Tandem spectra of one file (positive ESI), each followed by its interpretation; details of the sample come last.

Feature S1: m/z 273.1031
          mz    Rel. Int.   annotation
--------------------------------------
    273.1028         1.00 C18H13N2O+ (precursor)
    255.0921         0.01 C18H11N2+ (loss of H2O)
    245.1078         0.01 C17H13N2+ (loss of CO)
    107.9676         0.01
    231.1049         0.01  C17H13N+•
Result: Likely formula C18H12N2O ([M+H]+, ion C18H13N2O+). This scan alone may not settle the call. Estimated probability 0.80. Retention time: 515 s.
Possible structures for C18H12N2O [M+H]+ (probability): 24% 3-(quinolin-2-ylmethylidene)-1H-indol-2-one, O=C1Nc2ccccc2C1=Cc1ccc2ccccc2n1 | 76% something else

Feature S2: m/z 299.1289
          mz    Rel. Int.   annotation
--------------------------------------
    299.1294         1.00 C19H15N4+ (precursor)
    182.0719         0.34   C11H8N3+
    170.0717         0.10   C10H8N3+
    211.0583         0.08
    130.0657         0.06     C9H8N+
    271.0793         0.05
    183.0755         0.03
    271.1106         0.03
    225.0740         0.02
    270.1029         0.02
     58.0662         0.02
    272.1193         0.01 C18H14N3+ (loss of HCN)
    105.0456         0.01
    140.1441         0.01
    297.1151         0.01
Result: Best ion formula, uncertain: C19H15N4+. Estimated probability 0.58. Retention time: 516 s.

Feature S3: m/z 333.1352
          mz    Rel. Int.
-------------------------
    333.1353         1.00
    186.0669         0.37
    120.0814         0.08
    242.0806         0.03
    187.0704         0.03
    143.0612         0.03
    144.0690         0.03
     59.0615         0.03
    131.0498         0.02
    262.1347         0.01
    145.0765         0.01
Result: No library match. Candidate ion formulas, none certain: C19H17N4O2+ 0.36. Fragments with one fitting formula: 143.0612 C9H7N2+, 120.0814 C8H10N+. Often a marker: 120.0814 (phenylalanine immonium); isomers are possible. Retention time: 521 s.

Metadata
Species: Homo sapiens
Instrument: Q Exactive
Material: cultured cells
Project: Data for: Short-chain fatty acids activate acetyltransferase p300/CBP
